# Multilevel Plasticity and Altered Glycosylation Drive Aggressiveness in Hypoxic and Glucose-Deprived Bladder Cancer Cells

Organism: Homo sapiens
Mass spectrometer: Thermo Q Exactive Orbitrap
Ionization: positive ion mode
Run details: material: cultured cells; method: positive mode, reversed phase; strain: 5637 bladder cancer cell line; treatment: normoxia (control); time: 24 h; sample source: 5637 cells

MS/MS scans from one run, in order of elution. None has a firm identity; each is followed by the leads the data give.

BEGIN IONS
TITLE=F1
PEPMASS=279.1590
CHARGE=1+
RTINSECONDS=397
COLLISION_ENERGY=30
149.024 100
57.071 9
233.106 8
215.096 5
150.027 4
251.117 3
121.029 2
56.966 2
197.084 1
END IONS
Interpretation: Tentatively Dibutyl phthalate, CCCCOC(=O)c1ccccc1C(=O)OCCCC or a related isomer (C16H22O4, [M+H]+). Confidence 0.67.
Candidates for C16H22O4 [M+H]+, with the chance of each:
Dibutyl phthalate, CCCCOC(=O)c1ccccc1C(=O)OCCCC: 0.67
Diisobutyl phthalate, CC(C)COC(=O)c1ccccc1C(=O)OCC(C)C: 0.09
other: 0.24
Peak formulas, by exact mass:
57.071: C4H9+
149.024: C8H5O3+

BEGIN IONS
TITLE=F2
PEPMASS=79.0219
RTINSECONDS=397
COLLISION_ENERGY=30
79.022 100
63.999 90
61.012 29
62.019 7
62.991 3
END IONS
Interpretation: Ion formula probably C2H7OS+. Confidence 0.90.
Candidates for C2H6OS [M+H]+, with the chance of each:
Dimethyl sulfoxide, C[S+](C)[O-]: 0.41
2-Mercaptoethanol, OCCS: 0.04
other: 0.55
Peak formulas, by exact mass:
61.012: C2H5S+ (loss of H2O)
79.022: C2H7OS+ precursor

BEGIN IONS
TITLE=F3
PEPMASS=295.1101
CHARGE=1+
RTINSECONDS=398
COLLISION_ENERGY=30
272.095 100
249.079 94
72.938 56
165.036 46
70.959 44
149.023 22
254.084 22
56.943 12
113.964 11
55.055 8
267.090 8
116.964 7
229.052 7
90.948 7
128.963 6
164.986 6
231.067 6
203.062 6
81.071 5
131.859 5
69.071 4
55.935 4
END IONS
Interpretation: Probably not a sample metabolite as such: iron adduct ion, FeC13H23N2O2+. Confidence 0.58.
